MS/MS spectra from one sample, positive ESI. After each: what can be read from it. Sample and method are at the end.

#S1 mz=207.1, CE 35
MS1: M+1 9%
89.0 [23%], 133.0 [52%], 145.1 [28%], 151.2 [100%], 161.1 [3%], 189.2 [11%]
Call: Ion formula probably C11H15N2O2+. This ion alone may not settle the call. Retention time: 844 s.

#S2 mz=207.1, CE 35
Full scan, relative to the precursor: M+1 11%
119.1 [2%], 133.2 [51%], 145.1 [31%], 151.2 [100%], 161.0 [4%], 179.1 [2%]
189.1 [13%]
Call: Ion formula probably C11H15N2O2+. This ion alone may not settle the call. Retention time: 847 s.

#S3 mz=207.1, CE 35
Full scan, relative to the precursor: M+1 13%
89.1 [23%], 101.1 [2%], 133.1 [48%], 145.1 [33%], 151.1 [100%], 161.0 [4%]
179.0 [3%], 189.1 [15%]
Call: Ion formula probably C11H15N2O2+. This ion alone may not settle the call. Retention time: 849 s.

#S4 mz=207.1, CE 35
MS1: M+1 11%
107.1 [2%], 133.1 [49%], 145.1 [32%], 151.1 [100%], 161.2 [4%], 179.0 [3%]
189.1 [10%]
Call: Ion formula probably C11H15N2O2+. This ion alone may not settle the call. Retention time: 851 s.

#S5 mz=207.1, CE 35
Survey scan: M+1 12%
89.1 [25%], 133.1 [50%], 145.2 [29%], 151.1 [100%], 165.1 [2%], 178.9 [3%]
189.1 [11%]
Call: Ion formula probably C11H15N2O2+. This ion alone may not settle the call. Retention time: 853 s.

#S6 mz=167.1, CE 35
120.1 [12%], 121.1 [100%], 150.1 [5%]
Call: Ion formula probably C9H12NO2+. What was isolated is the M+1 isotope of that ion. Retention time: 854 s.

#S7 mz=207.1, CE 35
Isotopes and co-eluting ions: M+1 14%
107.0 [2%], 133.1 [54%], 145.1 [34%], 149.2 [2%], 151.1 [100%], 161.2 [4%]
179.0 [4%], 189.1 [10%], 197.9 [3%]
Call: Ion formula probably C11H15N2O2+. This ion alone may not settle the call. Retention time: 854 s.

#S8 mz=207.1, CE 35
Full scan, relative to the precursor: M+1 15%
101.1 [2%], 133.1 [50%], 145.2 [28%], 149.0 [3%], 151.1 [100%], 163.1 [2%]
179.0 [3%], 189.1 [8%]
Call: Ion formula probably C11H15N2O2+. This ion alone may not settle the call. Retention time: 856 s.

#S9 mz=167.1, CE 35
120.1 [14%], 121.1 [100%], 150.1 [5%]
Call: Ion formula probably C9H12NO2+. What was isolated is the M+1 isotope of that ion. Retention time: 857 s.

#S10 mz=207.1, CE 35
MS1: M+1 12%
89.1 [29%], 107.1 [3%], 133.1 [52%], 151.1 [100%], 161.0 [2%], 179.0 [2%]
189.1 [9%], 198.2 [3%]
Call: Ion formula probably C11H15N2O2+. This ion alone may not settle the call. Retention time: 858 s.

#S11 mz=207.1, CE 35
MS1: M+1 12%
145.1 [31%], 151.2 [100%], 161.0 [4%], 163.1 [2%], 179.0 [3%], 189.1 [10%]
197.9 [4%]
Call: Ion formula probably C11H15N2O2+. This ion alone may not settle the call. Retention time: 859 s.

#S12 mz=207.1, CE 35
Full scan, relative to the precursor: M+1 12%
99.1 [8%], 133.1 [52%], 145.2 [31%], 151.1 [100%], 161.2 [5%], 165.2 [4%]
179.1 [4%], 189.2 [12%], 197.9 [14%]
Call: Ion formula probably C11H15N2O2+. This ion alone may not settle the call. Retention time: 861 s.

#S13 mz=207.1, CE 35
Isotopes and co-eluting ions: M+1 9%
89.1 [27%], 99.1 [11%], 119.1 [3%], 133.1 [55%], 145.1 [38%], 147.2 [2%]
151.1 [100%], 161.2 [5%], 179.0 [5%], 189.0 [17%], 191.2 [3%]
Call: Ion formula probably C11H15N2O2+. This ion alone may not settle the call. Retention time: 863 s.

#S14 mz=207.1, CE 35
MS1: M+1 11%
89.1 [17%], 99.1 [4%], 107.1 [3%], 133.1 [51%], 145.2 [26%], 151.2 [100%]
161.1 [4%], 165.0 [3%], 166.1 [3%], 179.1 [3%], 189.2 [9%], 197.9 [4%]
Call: Ion formula probably C11H15N2O2+. This ion alone may not settle the call. Retention time: 864 s.

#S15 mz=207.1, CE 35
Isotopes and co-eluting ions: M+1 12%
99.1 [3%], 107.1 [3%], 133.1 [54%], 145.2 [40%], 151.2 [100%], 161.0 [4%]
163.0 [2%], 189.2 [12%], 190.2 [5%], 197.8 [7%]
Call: Ion formula probably C11H15N2O2+. This ion alone may not settle the call. Retention time: 866 s.

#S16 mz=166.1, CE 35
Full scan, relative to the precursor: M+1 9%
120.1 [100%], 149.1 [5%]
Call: Composition C9H12NO2+; not identified further. A better scan would help confirm this. Retention time: 867 s.

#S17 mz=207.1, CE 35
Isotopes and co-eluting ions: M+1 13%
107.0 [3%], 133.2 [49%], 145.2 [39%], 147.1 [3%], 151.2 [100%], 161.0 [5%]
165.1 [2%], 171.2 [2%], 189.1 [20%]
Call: Ion formula probably C11H15N2O2+. This ion alone may not settle the call. Retention time: 868 s.

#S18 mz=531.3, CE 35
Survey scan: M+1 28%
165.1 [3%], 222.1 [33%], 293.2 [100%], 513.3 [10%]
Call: Tentatively Kukoamine A, O=C(CCc1ccc(O)c(O)c1)NCCCNCCCCNCCCNC(=O)CCc1ccc(O)c(O)c1 (C28H42N4O6, [M+H]+). Retention time: 870 s.
Chance of each structure for C28H42N4O6 [M+H]+: Kukoamine A, O=C(CCc1ccc(O)c(O)c1)NCCCNCCCCNCCCNC(=O)CCc1ccc(O)c(O)c1 0.62 | Kukoamine B, NCCCN(CCCCNCCCNC(=O)CCc1ccc(O)c(O)c1)C(=O)CCc1ccc(O)c(O)c1 0.05 | Kukoamine C, NCCCN(CCCCN(CCCN)C(=O)CCc1ccc(O)c(O)c1)C(=O)CCc1ccc(O)c(O)c1 0.04 | 1,14-Sperminedihomovanillamide, COc1cc(CC(=O)NCCCNCCCCNCCCNC(=O)Cc2ccc(O)c(OC)c2)ccc1O 0.03 | not listed 0.26

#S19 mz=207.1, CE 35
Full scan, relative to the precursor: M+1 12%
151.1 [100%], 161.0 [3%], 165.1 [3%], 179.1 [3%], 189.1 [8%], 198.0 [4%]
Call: Ion formula probably C11H15N2O2+. Retention time: 870 s.
Chance of each structure for C11H14N2O2 [M+H]+: CCC(=O)N1CC(C)Oc2cccnc21 0.11 | not listed 0.89

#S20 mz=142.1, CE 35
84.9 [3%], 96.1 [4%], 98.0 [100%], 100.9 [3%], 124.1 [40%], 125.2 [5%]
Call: Ion formula probably C6H12N3O+. A better scan would help confirm this. Retention time: 872 s.

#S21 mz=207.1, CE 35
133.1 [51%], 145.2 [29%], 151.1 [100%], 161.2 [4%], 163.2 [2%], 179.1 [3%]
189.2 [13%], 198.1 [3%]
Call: Ion formula probably C11H15N2O2+. This ion alone may not settle the call. Retention time: 872 s.

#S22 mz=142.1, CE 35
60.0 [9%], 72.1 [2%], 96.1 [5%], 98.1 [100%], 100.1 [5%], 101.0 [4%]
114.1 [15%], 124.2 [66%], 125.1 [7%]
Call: Ion formula probably C6H12N3O+. A better scan would help confirm this. Retention time: 873 s.

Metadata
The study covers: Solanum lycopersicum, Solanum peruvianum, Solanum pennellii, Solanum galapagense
Mass spectrometer: LTQ-FT (Thermo Fisher Scientific)
Run details: organism: Solanum lycopersicum; cultivar: Micro-Tom; tissue: fruit
Dataset: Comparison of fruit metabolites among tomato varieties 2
